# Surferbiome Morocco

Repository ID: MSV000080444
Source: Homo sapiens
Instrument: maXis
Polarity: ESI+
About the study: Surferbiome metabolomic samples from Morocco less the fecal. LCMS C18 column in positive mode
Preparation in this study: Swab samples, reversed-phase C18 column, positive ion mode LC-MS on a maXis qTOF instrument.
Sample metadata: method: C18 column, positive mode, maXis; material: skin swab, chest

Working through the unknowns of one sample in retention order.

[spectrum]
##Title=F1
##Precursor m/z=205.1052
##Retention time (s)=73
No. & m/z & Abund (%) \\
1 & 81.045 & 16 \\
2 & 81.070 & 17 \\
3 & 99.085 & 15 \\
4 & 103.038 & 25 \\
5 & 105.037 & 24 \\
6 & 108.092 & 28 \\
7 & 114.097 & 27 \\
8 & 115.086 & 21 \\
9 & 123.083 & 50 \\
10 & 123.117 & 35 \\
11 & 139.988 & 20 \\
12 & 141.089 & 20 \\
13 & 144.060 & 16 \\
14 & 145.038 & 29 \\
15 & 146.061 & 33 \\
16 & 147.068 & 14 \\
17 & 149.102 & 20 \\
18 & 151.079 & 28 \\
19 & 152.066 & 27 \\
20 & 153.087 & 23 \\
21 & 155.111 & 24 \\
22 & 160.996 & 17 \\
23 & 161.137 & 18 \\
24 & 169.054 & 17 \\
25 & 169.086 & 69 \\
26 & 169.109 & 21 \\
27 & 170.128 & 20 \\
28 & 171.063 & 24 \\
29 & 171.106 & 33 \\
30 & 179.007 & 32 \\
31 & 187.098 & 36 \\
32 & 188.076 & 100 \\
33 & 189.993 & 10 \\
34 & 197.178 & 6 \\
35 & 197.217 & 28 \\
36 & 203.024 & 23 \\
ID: Losses from the precursor: CH2O2 + H2O to 141.089. Fragments with one fitting formula: 115.086 C5H11N2O+. No formula scored well. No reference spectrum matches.

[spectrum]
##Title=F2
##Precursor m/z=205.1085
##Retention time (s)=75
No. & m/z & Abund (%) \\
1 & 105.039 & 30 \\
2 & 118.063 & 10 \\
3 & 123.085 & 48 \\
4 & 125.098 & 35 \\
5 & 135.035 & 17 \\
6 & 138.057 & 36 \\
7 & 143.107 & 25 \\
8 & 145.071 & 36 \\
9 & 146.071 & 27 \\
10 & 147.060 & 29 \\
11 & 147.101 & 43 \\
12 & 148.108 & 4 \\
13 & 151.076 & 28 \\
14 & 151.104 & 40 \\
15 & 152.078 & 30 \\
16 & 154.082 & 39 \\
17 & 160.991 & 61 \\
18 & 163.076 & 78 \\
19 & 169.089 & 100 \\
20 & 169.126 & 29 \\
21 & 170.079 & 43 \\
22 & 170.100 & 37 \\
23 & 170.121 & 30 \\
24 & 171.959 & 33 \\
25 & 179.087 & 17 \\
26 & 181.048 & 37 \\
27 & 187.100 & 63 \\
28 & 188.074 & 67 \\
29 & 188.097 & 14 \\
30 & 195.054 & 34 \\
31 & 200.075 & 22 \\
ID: Ion formula probably C9H17O5+. Much of the strong signal is not assigned to this ion.

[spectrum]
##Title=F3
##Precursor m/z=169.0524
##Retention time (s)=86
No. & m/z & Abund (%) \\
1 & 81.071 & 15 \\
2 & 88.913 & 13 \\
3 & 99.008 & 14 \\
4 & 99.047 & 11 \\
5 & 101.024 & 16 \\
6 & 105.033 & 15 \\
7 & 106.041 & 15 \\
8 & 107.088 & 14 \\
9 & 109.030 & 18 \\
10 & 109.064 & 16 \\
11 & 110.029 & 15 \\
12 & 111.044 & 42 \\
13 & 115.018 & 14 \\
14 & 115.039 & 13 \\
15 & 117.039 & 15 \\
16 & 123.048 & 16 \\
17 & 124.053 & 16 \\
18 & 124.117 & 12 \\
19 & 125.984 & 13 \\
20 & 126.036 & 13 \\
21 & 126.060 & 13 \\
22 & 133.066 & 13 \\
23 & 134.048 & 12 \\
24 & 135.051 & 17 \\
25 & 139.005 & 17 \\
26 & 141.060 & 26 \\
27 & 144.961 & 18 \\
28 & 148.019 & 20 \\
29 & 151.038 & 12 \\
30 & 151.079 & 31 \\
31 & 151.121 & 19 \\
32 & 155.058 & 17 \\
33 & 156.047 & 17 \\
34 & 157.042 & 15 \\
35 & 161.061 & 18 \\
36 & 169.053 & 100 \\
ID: Ion formula probably C8H9O4+. A better scan would help confirm this.
